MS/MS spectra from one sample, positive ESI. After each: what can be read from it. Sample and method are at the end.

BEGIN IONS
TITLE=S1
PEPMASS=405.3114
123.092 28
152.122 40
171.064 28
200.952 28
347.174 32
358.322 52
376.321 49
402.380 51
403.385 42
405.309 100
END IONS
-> Best ion formula, uncertain: C27H42NaO+. Another ion of the same compound would help confirm this. Observed at 544 s.

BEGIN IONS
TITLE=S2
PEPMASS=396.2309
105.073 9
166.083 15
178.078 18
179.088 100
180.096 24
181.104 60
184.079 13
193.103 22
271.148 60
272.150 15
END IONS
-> Tentative formulas, best first: C20H34N3O3S+, score 0.10. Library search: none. Observed at 446 s.

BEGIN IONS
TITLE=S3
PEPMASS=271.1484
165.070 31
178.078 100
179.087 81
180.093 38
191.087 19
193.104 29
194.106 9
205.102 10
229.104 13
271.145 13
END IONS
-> Precursor loses C3H6 to 229.104, C6H6 to 193.104. Tentative formulas, best first: C21H19+, score 0.80. Assuming C21H19+: main product ions: 229.104 C18H13+, 205.102 C16H13+, 191.087 C15H11+, 179.087 C14H11+, 165.070 C13H9+. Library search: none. Observed at 406 s.

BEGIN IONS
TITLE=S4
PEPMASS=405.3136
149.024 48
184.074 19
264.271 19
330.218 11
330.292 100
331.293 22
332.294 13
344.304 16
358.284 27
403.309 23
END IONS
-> Best ion formula, uncertain: C27H42NaO+. Another ion of the same compound would help confirm this. Observed at 505 s.

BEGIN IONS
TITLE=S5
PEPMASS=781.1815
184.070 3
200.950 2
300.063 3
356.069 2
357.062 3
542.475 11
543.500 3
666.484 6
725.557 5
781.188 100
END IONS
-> Reads as siloxane background ion. A better scan would help confirm this. Estimated probability 0.91. Observed at 536 s.

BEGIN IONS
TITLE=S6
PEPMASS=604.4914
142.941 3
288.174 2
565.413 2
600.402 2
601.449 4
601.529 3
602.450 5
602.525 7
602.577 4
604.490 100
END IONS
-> Best ion formula, uncertain: C35H67NNaO5+. Another ion of the same compound would help confirm this. Observed at 542 s.

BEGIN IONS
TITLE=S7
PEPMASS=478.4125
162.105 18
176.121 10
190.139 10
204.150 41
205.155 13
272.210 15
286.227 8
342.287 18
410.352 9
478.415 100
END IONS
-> Precursor loses C5H8 to 410.352. Formula: undetermined. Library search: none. Observed at 509 s.

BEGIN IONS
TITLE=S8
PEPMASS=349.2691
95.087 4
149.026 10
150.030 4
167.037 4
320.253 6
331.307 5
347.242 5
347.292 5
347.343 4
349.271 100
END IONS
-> Best ion formula, uncertain: C22H37O3+. A better scan would help confirm this. Observed at 462 s.

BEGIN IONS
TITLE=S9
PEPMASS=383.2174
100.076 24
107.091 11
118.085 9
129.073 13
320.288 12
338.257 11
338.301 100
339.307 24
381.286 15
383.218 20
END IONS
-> By mass alone: 118.085 C5H12NO2+. Formula: undetermined. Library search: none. Observed at 463 s.

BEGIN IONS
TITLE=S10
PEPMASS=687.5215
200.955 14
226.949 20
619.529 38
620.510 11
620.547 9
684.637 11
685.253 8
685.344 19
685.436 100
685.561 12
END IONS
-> Reads as inorganic or metal-containing ion. A better scan would help confirm this. Estimated probability 0.57. Observed at 663 s.

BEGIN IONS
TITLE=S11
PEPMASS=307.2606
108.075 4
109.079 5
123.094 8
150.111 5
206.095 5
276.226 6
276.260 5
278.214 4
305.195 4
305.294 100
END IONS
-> The ion is C18H36NaO2+. Another ion of the same compound would help confirm this. Some main peaks are unassigned, so the spectrum may be mixed. Observed at 511 s.

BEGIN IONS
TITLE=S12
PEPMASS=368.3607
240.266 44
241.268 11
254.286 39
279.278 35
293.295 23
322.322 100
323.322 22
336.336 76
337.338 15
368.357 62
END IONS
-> Precursor loses CH4O to 336.336, C2H6O to 322.322. Formula: undetermined. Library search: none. Observed at 393 s.

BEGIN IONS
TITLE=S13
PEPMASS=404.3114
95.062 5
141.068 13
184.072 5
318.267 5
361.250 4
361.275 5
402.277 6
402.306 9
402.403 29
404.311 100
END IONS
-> By mass alone: 95.062 C5H7N2+. Formula: undetermined. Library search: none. Observed at 459 s.

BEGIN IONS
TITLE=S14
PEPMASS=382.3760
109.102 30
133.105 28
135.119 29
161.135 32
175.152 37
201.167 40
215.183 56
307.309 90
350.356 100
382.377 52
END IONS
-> By mass alone: 135.119 C10H15+, 109.102 C8H13+. Formula: undetermined. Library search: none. Observed at 400 s.

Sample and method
Source given for the study: animalia
Instrument: maXis
Preparation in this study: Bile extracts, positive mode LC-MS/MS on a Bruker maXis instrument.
Method: positive mode LC-MS/MS, maXis
Material: bile
Data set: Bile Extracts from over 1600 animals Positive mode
Tags: Bile Acids, Animals, Bile Salts
